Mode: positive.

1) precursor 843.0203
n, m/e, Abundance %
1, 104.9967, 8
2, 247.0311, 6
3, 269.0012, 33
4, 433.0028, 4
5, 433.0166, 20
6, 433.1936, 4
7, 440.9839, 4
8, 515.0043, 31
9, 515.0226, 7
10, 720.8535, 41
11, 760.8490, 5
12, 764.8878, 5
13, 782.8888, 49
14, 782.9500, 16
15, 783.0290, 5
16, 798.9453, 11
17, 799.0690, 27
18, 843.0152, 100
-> Likely salt cluster ion: C20H30O20Na11+. This scan alone may not settle the call. Confidence 0.86. Retention 0.4 min.

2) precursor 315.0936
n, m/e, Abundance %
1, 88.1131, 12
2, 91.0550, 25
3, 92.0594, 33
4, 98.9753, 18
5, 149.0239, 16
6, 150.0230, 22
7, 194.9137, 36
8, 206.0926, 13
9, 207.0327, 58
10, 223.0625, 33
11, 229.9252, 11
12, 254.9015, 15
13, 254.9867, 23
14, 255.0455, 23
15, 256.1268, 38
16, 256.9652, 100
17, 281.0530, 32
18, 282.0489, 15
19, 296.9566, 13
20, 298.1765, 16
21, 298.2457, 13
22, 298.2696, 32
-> By mass alone: 91.0550 C7H7+, 88.1131 C5H14N+. Possible markers: 91.0550 (benzyl or tropylium). Retention 1.0 min.

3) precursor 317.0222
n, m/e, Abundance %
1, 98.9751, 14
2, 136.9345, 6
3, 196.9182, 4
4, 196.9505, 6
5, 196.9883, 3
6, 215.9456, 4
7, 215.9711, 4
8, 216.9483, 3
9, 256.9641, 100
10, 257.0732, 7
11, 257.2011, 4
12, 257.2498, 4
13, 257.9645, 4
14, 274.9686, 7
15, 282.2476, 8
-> Likely inorganic or metal-containing ion. Confidence 0.80. Retention 1.0 min.

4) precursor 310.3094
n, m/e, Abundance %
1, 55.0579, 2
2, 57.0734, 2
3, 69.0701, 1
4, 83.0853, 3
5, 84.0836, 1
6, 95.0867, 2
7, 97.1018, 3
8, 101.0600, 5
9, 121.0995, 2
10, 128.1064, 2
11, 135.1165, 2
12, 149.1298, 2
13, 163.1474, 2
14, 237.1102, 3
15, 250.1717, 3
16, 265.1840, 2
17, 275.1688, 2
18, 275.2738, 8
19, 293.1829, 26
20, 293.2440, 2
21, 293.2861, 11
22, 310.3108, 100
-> Fragment formulas: 275.2738 C20H35+, 97.1018 C7H13+, 83.0853 C6H11+. Best ion formula, uncertain: C20H40NO+. Retention 3.6 min.

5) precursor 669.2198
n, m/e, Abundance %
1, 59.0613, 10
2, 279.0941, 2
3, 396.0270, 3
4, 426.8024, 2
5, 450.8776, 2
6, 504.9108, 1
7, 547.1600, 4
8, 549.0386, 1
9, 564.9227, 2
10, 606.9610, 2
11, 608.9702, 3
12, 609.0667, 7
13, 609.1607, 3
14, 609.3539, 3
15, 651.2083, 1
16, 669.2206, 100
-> Precursor loses H2O to 651.2083. By mass alone: 59.0613 C2H7N2+. Retention 4.0 min.

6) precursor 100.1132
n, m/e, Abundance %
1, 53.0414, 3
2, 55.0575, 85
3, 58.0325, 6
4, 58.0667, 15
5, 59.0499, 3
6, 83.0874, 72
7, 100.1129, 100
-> Precursor loses NH3 to 83.0874, C3H6 to 58.0667. Retention 4.3 min.

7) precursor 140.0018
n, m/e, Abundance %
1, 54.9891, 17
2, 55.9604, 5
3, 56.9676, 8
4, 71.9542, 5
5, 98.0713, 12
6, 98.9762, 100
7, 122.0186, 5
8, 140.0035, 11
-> Likely inorganic or metal-containing ion. Confidence 0.80. Retention 4.3 min.

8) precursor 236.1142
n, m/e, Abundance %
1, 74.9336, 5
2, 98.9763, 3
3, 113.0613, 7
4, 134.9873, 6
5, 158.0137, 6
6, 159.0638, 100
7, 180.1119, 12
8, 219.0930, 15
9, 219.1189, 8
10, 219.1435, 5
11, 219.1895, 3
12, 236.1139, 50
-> Best ion formula, uncertain: C9H18NO6+. The call may need more than this one scan. Retention 4.3 min.

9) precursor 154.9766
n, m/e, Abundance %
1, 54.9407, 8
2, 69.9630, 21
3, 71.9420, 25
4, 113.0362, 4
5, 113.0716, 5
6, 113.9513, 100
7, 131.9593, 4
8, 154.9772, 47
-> Likely inorganic or metal-containing ion. Confidence 0.80. Retention 4.4 min.

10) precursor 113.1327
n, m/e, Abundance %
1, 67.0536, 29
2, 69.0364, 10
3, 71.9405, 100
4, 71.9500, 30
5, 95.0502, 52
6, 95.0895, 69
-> Unknown. Retention 5.1 min.

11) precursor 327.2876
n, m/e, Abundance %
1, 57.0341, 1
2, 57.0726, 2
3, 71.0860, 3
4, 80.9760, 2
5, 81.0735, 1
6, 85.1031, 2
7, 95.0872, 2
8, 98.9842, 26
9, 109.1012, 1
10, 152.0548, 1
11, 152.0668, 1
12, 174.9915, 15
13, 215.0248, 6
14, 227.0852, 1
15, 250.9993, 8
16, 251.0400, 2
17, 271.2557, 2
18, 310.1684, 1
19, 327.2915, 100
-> By mass alone: 109.1012 C8H13+, 71.0860 C5H11+. Retention 6.3 min.

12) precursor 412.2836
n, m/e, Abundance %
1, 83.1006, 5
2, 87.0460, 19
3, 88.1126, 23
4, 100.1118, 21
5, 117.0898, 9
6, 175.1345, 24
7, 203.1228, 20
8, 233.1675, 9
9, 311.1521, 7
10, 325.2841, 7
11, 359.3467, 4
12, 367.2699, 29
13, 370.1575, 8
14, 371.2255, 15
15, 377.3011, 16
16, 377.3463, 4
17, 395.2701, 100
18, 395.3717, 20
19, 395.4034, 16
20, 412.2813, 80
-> By mass alone: 100.1118 C6H14N+, 88.1126 C5H14N+. Retention 6.5 min.

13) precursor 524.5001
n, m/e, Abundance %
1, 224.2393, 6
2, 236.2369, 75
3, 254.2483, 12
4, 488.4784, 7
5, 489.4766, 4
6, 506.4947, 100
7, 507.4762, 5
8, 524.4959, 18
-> Best ion formula, uncertain: C33H66NO3+. This scan alone may not settle the call. Confidence 0.65. Retention 6.6 min.

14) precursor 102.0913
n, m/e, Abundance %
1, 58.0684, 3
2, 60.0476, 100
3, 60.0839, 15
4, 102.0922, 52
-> Best ion formula, uncertain: C5H12NO+. Much of the strong signal is not assigned to this ion. Retention 6.6 min.

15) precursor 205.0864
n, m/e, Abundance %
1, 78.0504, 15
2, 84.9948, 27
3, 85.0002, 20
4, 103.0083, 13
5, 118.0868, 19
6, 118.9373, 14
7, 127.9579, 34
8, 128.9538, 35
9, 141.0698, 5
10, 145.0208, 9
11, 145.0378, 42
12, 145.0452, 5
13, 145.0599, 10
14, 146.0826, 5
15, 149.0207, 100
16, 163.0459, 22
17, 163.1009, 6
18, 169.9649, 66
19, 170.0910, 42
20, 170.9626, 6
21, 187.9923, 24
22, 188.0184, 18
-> Best ion formula, uncertain: C12H13O3+. The call may need more than this one scan. Much of the strong signal is not assigned to this ion. Retention 6.8 min.

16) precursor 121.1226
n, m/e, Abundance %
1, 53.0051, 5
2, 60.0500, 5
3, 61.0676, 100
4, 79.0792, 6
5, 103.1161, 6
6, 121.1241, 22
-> Best ion formula, uncertain: C6H17O2+. Much of the strong signal is not assigned to this ion. Retention 6.8 min.

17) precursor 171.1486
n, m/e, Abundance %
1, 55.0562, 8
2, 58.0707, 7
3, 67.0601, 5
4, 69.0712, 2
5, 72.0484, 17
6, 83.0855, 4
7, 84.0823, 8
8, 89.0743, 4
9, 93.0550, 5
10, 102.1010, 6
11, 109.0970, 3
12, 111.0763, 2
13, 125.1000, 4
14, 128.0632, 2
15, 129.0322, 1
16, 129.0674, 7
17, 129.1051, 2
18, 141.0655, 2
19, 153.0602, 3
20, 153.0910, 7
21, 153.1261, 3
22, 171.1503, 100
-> Best ion formula, uncertain: C9H19N2O+. The call may need more than this one scan. Retention 6.8 min.

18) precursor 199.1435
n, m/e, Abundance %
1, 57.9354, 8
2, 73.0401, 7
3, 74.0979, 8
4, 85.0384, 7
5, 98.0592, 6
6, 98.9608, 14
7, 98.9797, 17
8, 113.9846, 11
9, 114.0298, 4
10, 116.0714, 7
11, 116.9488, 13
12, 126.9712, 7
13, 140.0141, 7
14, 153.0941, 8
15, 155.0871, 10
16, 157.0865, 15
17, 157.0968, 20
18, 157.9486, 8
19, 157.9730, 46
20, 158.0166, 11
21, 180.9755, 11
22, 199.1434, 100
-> Precursor loses C3H6 to 157.0968. By mass alone: 116.0714 C5H10NO2+, 85.0384 C3H5N2O+, 73.0401 C2H5N2O+. Retention 6.9 min.

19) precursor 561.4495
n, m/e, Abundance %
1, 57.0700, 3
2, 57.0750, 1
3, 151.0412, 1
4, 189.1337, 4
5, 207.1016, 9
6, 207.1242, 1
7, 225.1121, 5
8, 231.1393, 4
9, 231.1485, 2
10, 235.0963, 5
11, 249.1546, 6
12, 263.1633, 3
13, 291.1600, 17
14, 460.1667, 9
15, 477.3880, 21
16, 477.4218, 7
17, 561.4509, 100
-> Best ion formula, uncertain: C33H62NaO5+. Another ion of the same compound would help confirm this. Retention 7.1 min.

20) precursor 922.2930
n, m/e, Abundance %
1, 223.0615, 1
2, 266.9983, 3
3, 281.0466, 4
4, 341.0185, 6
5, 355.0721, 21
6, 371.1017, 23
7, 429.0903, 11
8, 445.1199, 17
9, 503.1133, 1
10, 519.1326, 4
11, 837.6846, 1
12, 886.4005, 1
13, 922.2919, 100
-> Likely siloxane background ion. Confidence 0.95. Retention 8.3 min.

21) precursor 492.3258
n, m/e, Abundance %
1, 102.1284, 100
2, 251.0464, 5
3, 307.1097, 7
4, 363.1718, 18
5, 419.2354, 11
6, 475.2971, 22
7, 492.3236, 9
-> Candidate ion formulas, none certain: C27H46N3O3S+, score 0.38. Precursor loses NH3 to 475.2971. By mass alone: 102.1284 C6H16N+. Retention 8.9 min.

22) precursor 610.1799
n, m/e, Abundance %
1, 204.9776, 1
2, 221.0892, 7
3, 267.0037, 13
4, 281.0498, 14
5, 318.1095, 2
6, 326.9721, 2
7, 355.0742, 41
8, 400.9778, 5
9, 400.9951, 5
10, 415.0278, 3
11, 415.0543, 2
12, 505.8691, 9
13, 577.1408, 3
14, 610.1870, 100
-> Likely siloxane background ion. Confidence 0.95. Retention 9.1 min.

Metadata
Study organism: Homo sapiens
Project: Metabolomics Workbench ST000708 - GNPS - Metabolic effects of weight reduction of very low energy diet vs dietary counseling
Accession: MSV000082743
